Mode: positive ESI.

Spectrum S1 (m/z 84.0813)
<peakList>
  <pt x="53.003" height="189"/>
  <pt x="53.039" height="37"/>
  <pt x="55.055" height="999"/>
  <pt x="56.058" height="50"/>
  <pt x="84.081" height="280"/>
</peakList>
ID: Ion formula probably C5H10N+. RT = 18.4 min.
Fragment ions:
- 84.081 C5H10N+ precursor
- 55.055 C4H7+ (loss of CH3N)

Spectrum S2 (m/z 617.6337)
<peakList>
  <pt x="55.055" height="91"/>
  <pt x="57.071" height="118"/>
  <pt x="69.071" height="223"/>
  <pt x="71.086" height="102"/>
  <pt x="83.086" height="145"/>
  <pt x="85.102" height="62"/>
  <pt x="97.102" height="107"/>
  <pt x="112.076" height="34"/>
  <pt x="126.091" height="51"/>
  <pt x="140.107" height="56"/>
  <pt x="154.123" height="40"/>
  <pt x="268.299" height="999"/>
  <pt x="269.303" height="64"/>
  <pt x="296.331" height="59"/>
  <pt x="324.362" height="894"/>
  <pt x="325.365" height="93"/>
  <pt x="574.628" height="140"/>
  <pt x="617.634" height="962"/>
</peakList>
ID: Ion formula probably C41H81N2O+. RT = 18.4 min

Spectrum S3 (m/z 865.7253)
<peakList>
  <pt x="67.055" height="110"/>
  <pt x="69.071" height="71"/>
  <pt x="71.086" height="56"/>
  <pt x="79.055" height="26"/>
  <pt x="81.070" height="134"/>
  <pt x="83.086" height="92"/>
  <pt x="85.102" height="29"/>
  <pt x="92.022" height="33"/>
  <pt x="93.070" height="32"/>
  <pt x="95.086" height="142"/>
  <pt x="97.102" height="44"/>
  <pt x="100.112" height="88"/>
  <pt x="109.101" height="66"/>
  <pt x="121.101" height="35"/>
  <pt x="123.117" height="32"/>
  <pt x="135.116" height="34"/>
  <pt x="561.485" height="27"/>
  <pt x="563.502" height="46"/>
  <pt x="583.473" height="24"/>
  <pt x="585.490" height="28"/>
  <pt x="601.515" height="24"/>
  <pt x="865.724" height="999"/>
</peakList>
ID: Ion C54H98NaO6+, likely [M+Na]+ of C54H98O6; structure open. RT = 18.4 min.
Fragment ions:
- 865.724 C54H98NaO6+ precursor
- 585.490 C38H65O4+
- 563.502 C34H68NaO4+
- 561.485 C34H66NaO4+
- 135.116 C10H15+
- 123.117 C9H15+
- 121.101 C9H13+
- 109.101 C8H13+
- 97.102 C7H13+
- 95.086 C7H11+
- 93.070 C7H9+
- 85.102 C6H13+
- 83.086 C6H11+
- 81.070 C6H9+
- 79.055 C6H7+
- 71.086 C5H11+
- 69.071 C5H9+
- 67.055 C5H7+

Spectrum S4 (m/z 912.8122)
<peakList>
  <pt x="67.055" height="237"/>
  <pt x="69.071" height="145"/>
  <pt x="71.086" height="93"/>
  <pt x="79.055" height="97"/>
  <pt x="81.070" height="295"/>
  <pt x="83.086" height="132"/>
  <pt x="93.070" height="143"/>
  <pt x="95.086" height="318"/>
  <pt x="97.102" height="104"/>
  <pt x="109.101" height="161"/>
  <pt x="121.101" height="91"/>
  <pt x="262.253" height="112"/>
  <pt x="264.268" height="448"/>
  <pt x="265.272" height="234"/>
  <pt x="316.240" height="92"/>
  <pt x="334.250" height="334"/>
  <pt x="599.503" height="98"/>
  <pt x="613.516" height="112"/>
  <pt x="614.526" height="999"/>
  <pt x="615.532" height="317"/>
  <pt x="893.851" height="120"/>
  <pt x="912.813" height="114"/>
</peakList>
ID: Small ions: 121.101 C9H13+, 109.101 C8H13+, 97.102 C7H13+, 95.086 C7H11+, 93.070 C7H9+, 83.086 C6H11+, 81.070 C6H9+, 79.055 C6H7+, 71.086 C5H11+, 69.071 C5H9+, 67.055 C5H7+. Formula: undetermined. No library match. RT = 18.4 min

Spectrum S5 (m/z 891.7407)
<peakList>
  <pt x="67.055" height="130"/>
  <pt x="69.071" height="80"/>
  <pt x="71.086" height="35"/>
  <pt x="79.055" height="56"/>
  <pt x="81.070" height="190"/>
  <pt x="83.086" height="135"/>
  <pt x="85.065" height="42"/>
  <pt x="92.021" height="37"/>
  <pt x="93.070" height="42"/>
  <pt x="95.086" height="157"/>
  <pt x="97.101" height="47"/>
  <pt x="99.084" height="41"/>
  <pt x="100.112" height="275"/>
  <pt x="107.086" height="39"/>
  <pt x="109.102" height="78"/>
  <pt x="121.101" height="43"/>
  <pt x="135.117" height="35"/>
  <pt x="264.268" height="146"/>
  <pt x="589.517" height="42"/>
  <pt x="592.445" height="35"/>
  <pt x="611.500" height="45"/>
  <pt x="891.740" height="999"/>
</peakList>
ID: Ion formula probably C56H100NaO6+. RT = 18.4 min.
Fragment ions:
- 891.740 C56H100NaO6+ precursor
- 589.517 C36H70NaO4+
- 135.117 C10H15+
- 121.101 C9H13+
- 109.102 C8H13+
- 107.086 C8H11+
- 97.101 C7H13+
- 95.086 C7H11+
- 93.070 C7H9+
- 85.065 C5H9O+
- 83.086 C6H11+
- 81.070 C6H9+
- 79.055 C6H7+
- 71.086 C5H11+
- 69.071 C5H9+
- 67.055 C5H7+

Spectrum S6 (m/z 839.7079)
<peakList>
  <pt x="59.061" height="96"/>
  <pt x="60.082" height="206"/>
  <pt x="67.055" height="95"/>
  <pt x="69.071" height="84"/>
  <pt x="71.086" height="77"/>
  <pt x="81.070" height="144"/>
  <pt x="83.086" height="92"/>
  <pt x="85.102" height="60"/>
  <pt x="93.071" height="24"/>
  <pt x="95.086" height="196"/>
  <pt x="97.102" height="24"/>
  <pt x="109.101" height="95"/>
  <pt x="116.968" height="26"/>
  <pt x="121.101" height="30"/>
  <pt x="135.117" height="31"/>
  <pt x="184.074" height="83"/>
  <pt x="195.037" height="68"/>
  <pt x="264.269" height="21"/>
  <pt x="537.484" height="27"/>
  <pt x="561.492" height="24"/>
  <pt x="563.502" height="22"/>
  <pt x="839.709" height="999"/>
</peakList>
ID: Small ions: 135.117 C10H15+, 121.101 C9H13+, 109.101 C8H13+, 97.102 C7H13+, 95.086 C7H11+, 93.071 C7H9+, 83.086 C6H11+, 81.070 C6H9+, 71.086 C5H11+. Formula: undetermined. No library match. RT = 18.4 min

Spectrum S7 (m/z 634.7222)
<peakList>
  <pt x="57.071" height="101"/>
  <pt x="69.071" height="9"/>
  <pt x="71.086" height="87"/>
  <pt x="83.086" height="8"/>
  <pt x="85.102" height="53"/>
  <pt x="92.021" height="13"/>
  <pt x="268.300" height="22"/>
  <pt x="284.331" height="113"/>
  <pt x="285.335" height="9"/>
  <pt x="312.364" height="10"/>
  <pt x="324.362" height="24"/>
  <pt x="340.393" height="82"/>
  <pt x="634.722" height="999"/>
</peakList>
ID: [M]+ of C44H92N; a weak lead is heptadecyl-tri(nonyl)azanium, CCCCCCCCCCCCCCCCC[N+](CCCCCCCCC)(CCCCCCCCC)CCCCCCCCC or something close to it. Class: Organonitrogen compounds. RT = 18.4 min.
Fragment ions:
- 634.722 C44H92N+ precursor
- 312.364 C21H46N+
- 284.331 C19H42N+
- 268.300 C18H38N+
- 85.102 C6H13+
- 83.086 C6H11+
- 71.086 C5H11+
- 69.071 C5H9+
- 57.071 C4H9+

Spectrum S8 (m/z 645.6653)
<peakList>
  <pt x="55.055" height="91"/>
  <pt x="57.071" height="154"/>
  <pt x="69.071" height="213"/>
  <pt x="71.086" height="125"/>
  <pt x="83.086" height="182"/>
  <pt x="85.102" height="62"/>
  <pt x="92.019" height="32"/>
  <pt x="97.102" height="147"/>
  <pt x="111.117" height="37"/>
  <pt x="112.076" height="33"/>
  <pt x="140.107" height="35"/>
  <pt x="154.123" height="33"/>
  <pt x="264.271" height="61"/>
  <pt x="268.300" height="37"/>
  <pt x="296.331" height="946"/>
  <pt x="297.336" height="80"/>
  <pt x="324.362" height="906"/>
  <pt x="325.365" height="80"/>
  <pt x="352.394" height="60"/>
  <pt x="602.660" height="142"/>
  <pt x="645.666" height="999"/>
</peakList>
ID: Candidate ion formulas, none certain: C43H85N2O+ (73% of fragment height). Top candidate: [M+H]+ of C43H84N2O. Under C43H85N2O+: peaks explained: 602.660 C42H84N+, 352.394 C24H50N+, 324.362 C22H46N+, 296.331 C20H42N+, 97.102 C7H13+, 85.102 C6H13+, 83.086 C6H11+, 71.086 C5H11+, 69.071 C5H9+, 57.071 C4H9+, 55.055 C4H7+. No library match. RT = 18.5 min

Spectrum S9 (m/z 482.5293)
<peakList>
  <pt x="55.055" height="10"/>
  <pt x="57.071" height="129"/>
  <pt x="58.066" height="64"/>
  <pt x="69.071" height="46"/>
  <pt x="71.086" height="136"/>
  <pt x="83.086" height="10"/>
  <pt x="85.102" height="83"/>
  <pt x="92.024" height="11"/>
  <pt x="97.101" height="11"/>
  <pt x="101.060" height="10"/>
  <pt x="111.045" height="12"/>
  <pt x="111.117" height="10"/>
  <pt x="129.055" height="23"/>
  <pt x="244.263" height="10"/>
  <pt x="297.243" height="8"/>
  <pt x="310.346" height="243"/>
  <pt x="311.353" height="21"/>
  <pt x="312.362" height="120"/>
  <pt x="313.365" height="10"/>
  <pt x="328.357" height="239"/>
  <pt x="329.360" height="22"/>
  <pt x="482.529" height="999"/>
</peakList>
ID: Composition C32H68NO+; not identified further. RT = 18.5 min.
Fragment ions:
- 482.529 C32H68NO+ precursor
- 328.357 C21H46NO+
- 244.263 C15H34NO+
- 111.117 C8H15+
- 97.101 C7H13+
- 85.102 C6H13+
- 83.086 C6H11+
- 71.086 C5H11+
- 69.071 C5H9+
- 58.066 C3H8N+
- 57.071 C4H9+
- 55.055 C4H7+

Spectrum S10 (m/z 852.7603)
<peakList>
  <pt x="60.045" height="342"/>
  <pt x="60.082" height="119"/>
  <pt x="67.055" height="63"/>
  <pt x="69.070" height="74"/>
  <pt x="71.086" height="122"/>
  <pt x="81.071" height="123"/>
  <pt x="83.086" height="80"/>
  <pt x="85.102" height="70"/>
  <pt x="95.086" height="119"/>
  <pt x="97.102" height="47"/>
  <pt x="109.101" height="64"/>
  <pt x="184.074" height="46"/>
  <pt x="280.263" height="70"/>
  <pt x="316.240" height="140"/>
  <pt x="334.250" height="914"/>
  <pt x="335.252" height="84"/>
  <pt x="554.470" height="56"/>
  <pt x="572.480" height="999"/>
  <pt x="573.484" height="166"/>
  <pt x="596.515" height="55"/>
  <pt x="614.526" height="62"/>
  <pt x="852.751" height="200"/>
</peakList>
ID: Small ions: 109.101 C8H13+, 95.086 C7H11+, 85.102 C6H13+, 83.086 C6H11+, 81.071 C6H9+, 71.086 C5H11+, 69.070 C5H9+, 67.055 C5H7+. Formula: undetermined. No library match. RT = 18.5 min

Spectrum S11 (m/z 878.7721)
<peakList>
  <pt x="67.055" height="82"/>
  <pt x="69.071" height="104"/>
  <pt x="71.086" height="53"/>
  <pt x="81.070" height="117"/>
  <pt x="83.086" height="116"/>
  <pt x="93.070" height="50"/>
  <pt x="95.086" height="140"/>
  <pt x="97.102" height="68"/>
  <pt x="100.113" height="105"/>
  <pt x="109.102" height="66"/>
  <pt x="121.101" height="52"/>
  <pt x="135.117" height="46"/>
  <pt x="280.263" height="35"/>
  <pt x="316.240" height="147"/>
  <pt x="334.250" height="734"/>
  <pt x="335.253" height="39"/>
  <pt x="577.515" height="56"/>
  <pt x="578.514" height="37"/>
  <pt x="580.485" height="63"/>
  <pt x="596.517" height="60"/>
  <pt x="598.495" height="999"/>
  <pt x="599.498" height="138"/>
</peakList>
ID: Small ions: 121.101 C9H13+, 109.102 C8H13+, 100.113 C6H14N+, 97.102 C7H13+, 95.086 C7H11+, 93.070 C7H9+, 83.086 C6H11+, 81.070 C6H9+, 71.086 C5H11+, 69.071 C5H9+. Formula: undetermined. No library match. RT = 18.5 min

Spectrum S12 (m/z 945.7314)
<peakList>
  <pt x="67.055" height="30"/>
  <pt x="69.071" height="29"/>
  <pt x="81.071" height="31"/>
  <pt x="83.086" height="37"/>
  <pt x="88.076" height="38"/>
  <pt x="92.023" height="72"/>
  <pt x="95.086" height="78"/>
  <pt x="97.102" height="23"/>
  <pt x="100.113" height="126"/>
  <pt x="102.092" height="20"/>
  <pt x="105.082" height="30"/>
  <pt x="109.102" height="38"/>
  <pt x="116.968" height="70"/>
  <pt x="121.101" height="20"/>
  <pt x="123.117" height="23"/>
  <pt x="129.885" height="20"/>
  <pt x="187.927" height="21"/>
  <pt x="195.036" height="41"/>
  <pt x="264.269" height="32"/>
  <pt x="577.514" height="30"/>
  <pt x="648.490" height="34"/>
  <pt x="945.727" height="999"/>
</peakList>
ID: Composition C59H102KO6+; not identified further. This ion alone may not settle the call. RT = 18.5 min

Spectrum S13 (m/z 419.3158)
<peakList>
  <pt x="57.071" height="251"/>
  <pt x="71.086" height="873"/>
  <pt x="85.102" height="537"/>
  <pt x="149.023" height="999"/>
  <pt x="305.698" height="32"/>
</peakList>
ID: Ion C26H43O4+, likely [M+H]+ of C26H42O4; structure open. Class: Benzene and substituted derivatives. RT = 18.5 min.
Fragment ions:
- 149.023 C8H5O3+
- 85.102 C6H13+
- 71.086 C5H11+
- 57.071 C4H9+
Ranked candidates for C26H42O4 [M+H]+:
- 0.30 Diisononyl phthalate, CC(C)CCCCCCOC(=O)c1ccccc1C(=O)OCCCCCCC(C)C
- 0.05 Bis(3,5,5-trimethylhexyl) phthalate, CC(CCOC(=O)c1ccccc1C(=O)OCCC(C)CC(C)(C)C)CC(C)(C)C
- 0.03 bis(2,4-dimethylheptyl) benzene-1,2-dicarboxylate, CCCC(C)CC(C)COC(=O)c1ccccc1C(=O)OCC(C)CC(C)CCC
- 0.62 other

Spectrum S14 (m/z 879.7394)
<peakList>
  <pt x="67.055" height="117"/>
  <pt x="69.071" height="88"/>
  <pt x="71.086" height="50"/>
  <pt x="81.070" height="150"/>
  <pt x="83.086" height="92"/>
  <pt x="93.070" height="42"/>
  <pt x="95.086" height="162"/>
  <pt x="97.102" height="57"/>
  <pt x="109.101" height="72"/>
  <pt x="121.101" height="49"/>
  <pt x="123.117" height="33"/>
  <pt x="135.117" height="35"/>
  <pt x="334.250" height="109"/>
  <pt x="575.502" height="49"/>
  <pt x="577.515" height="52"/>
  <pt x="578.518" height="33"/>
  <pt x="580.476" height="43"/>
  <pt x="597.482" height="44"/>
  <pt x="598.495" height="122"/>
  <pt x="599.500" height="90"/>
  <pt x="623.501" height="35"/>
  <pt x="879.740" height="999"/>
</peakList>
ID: Ion formula probably C55H100NaO6+. RT = 18.5 min.
Fragment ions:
- 879.740 C55H100NaO6+ precursor
- 623.501 C39H68NaO4+
- 575.502 C35H68NaO4+
- 334.250 C21H34O3+•
- 135.117 C10H15+
- 123.117 C9H15+
- 121.101 C9H13+
- 109.101 C8H13+
- 97.102 C7H13+
- 95.086 C7H11+
- 93.070 C7H9+
- 83.086 C6H11+
- 81.070 C6H9+
- 71.086 C5H11+
- 69.071 C5H9+
- 67.055 C5H7+

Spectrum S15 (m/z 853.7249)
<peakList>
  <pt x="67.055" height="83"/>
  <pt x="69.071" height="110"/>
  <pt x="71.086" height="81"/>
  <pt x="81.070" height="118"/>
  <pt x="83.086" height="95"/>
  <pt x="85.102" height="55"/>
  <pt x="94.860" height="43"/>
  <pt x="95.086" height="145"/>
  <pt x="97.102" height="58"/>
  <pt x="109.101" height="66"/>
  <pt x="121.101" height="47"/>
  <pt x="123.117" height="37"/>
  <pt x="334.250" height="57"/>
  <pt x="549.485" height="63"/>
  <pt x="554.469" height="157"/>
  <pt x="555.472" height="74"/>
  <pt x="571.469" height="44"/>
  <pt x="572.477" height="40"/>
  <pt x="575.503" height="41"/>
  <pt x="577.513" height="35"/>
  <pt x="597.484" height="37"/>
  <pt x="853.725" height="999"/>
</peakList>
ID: Ion formula probably C53H98NaO6+. RT = 18.5 min.
Fragment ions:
- 853.725 C53H98NaO6+ precursor
- 554.469 C35H63NaO3+•
- 549.485 C33H66NaO4+
- 334.250 C21H34O3+•
- 123.117 C9H15+
- 121.101 C9H13+
- 109.101 C8H13+
- 97.102 C7H13+
- 95.086 C7H11+
- 85.102 C6H13+
- 83.086 C6H11+
- 81.070 C6H9+
- 71.086 C5H11+
- 69.071 C5H9+
- 67.055 C5H7+

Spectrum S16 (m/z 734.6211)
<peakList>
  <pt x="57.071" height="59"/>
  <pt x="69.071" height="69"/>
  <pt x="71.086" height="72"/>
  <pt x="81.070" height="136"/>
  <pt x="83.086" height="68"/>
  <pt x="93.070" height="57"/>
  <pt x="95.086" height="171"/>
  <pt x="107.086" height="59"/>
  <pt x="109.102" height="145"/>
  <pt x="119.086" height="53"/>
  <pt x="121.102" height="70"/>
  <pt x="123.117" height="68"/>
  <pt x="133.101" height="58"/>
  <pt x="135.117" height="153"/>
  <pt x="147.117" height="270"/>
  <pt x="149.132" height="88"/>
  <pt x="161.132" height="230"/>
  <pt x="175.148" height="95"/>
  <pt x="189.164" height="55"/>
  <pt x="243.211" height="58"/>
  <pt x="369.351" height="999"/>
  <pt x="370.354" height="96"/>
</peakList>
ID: Small ions: 149.132 C11H17+, 147.117 C11H15+, 135.117 C10H15+, 133.101 C10H13+, 123.117 C9H15+, 121.102 C9H13+, 119.086 C9H11+, 109.102 C8H13+, 107.086 C8H11+, 95.086 C7H11+, 93.070 C7H9+, 83.086 C6H11+, 81.070 C6H9+, 71.086 C5H11+. Formula: undetermined. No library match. RT = 18.6 min

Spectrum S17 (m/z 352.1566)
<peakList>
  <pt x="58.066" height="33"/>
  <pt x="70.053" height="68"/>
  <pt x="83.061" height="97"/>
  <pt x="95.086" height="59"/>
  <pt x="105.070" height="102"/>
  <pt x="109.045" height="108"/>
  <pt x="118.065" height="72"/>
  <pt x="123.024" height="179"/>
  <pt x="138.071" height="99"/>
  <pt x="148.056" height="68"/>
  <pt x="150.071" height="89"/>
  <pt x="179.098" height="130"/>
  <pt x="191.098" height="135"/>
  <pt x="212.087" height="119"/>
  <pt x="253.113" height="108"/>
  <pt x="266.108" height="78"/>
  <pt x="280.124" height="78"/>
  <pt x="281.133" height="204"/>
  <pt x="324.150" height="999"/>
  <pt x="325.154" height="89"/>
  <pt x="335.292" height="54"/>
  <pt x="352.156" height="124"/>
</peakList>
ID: Small ions: 118.065 C8H8N+, 105.070 C8H9+, 95.086 C7H11+, 83.061 C4H7N2+. Formula: undetermined. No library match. RT = 18.6 min

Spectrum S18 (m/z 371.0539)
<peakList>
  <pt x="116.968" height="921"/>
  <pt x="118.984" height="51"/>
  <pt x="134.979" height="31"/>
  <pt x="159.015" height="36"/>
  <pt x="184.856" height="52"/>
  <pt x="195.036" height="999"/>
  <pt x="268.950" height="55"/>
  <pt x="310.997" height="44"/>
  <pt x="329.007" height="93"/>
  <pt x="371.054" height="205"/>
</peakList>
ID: Likely metal adduct ion. RT = 18.6 min

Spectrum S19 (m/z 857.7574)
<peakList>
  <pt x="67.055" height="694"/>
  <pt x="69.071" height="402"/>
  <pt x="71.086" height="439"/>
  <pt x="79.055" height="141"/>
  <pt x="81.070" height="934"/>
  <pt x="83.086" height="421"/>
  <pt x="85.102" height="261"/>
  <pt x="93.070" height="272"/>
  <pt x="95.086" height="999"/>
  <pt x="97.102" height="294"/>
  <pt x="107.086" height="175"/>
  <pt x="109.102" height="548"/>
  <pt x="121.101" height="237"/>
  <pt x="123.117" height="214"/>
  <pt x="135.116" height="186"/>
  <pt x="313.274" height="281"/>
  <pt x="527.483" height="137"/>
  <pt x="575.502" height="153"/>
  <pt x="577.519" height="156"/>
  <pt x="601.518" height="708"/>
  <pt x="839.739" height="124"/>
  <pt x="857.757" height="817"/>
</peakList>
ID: Ion C55H101O6+, likely [M+H]+ of C55H100O6; structure open. RT = 18.6 min.
Fragment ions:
- 857.757 C55H101O6+ precursor
- 577.519 C37H69O4+
- 527.483 C36H63O2+
- 313.274 C19H37O3+
- 135.116 C10H15+
- 123.117 C9H15+
- 121.101 C9H13+
- 109.102 C8H13+
- 107.086 C8H11+
- 97.102 C7H13+
- 95.086 C7H11+
- 93.070 C7H9+
- 85.102 C6H13+
- 83.086 C6H11+
- 81.070 C6H9+
- 79.055 C6H7+
- 71.086 C5H11+
- 69.071 C5H9+
- 67.055 C5H7+

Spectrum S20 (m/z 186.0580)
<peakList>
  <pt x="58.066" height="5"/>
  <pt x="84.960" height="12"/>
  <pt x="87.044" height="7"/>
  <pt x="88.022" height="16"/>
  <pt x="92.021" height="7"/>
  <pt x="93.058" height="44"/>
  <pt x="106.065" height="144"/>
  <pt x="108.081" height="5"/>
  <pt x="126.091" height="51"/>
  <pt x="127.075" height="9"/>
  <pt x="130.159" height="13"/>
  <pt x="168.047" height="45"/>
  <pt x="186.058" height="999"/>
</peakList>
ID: Ion formula probably C8H12NO2S+. This spectrum alone may not be enough to confirm it. RT = 18.7 min.
Fragment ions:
- 186.058 C8H12NO2S+ precursor
- 168.047 C8H10NOS+ (loss of H2O)
- 127.075 C7H11O2+ (loss of CHNS)
- 126.091 C7H12NO+ (loss of COS)
- 106.065 C7H8N+ (loss of CH4O2S)
- 93.058 C6H7N+•
- 88.022 C3H6NS+ (loss of C5H6O2)
- 87.044 C4H7O2+ (loss of C4H5NS)

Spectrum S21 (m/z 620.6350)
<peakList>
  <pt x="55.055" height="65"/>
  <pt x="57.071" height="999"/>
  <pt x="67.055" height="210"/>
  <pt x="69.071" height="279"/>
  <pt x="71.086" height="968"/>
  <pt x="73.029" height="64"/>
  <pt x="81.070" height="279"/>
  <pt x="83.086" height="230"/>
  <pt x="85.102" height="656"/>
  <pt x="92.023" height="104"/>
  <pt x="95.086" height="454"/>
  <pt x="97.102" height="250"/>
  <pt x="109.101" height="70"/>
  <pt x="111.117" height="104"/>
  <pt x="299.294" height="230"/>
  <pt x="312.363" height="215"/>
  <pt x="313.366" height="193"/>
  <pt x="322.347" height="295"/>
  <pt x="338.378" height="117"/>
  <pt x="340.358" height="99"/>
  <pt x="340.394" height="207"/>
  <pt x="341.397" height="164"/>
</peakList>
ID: Small ions: 111.117 C8H15+, 109.101 C8H13+, 97.102 C7H13+, 95.086 C7H11+, 85.102 C6H13+, 83.086 C6H11+, 81.070 C6H9+, 73.029 C3H5O2+, 71.086 C5H11+. Formula: undetermined. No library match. RT = 18.7 min

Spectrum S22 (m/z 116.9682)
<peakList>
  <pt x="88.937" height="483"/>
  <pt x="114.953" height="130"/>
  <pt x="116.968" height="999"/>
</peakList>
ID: Likely inorganic or metal-containing ion. RT = 18.7 min

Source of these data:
Source: Homo sapiens
Acquired on: Q-Exactive MS
Study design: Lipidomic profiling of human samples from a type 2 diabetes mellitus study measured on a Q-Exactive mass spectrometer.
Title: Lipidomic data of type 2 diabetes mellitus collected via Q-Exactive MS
